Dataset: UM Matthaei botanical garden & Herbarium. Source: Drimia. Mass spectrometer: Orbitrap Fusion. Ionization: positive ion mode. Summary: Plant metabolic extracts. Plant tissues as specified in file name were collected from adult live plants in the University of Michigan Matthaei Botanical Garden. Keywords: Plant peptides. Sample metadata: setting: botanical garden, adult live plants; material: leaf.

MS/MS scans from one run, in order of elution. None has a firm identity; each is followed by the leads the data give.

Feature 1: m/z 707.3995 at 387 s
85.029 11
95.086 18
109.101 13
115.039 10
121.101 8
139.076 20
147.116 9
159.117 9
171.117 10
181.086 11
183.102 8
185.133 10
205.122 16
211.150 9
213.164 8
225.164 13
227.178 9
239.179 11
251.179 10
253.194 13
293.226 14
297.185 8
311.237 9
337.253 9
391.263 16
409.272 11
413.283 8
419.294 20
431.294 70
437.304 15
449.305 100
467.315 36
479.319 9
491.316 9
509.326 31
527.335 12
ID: C38H59O12+; most likely C38H58O12 as [M+H]+. No structure assigned.
Assigned peaks: 85.029: C4H5O2+; 95.086: C7H11+; 109.101: C8H13+; 115.039: C5H7O3+; 121.101: C9H13+; 139.076: C8H11O2+; 147.116: C11H15+; 159.117: C12H15+; 171.117: C13H15+; 181.086: C10H13O3+; 183.102: C10H15O3+; 185.133: C14H17+; 205.122: C13H17O2+; 213.164: C16H21+; 225.164: C17H21+; 239.179: C18H23+; 251.179: C19H23+; 293.226: C22H29+; 297.185: C20H25O2+; 311.237: C22H31O+; 337.253: C24H33O+; 391.263: C27H35O2+; 409.272: C27H37O3+; 419.294: C29H39O2+; 437.304: C29H41O3+; 449.305: C30H41O3+; 467.315: C30H43O4+; 509.326: C32H45O5+; 527.335: C32H47O6+

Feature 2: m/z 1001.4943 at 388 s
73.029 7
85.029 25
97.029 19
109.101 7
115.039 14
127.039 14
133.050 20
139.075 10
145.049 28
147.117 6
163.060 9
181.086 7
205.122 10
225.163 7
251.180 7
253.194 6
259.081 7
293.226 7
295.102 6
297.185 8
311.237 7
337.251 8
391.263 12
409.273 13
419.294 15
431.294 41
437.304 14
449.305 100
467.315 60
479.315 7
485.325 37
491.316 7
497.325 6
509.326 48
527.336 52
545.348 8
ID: Tentative composition C49H77O21+.
Assigned peaks: 73.029: C3H5O2+; 85.029: C4H5O2+; 97.029: C5H5O2+; 109.101: C8H13+; 115.039: C5H7O3+; 127.039: C6H7O3+; 133.050: C5H9O4+; 139.075: C8H11O2+; 145.049: C6H9O4+; 147.117: C11H15+; 163.060: C6H11O5+; 181.086: C10H13O3+; 205.122: C13H17O2+; 225.163: C17H21+; 251.180: C19H23+; 253.194: C19H25+; 259.081: C11H15O7+; 293.226: C22H29+; 295.102: C11H19O9+; 297.185: C20H25O2+; 311.237: C22H31O+; 337.251: C24H33O+; 391.263: C27H35O2+; 409.273: C27H37O3+; 419.294: C29H39O2+; 431.294: C30H39O2+; 437.304: C29H41O3+; 449.305: C30H41O3+; 467.315: C30H43O4+; 479.315: C31H43O4+; 485.325: C30H45O5+; 491.316: C32H43O4+; 497.325: C31H45O5+; 509.326: C32H45O5+

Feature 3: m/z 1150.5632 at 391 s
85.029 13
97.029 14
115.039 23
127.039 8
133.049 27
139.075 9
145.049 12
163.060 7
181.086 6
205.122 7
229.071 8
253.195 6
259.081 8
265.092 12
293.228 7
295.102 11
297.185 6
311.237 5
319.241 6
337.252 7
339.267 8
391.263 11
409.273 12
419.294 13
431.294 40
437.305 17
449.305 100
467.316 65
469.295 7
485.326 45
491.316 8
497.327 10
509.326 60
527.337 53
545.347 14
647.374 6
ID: C54H88NO25+; most likely C54H84O25 as [M+NH4]+. No structure assigned.
Assigned peaks: 85.029: C4H5O2+; 97.029: C5H5O2+; 115.039: C5H7O3+; 127.039: C6H7O3+; 133.049: C5H9O4+; 139.075: C8H11O2+; 145.049: C6H9O4+; 163.060: C6H11O5+; 181.086: C10H13O3+; 205.122: C13H17O2+; 229.071: C10H13O6+; 253.195: C19H25+; 259.081: C11H15O7+; 265.092: C10H17O8+; 293.228: C22H29+; 295.102: C11H19O9+; 297.185: C20H25O2+; 311.237: C22H31O+; 319.241: C24H31+; 337.252: C24H33O+; 339.267: C24H35O+; 391.263: C27H35O2+; 409.273: C27H37O3+; 419.294: C29H39O2+; 431.294: C30H39O2+; 437.305: C29H41O3+; 449.305: C30H41O3+; 467.316: C30H43O4+; 469.295: C29H41O5+; 485.326: C30H45O5+; 491.316: C32H43O4+; 497.327: C31H45O5+; 509.326: C32H45O5+
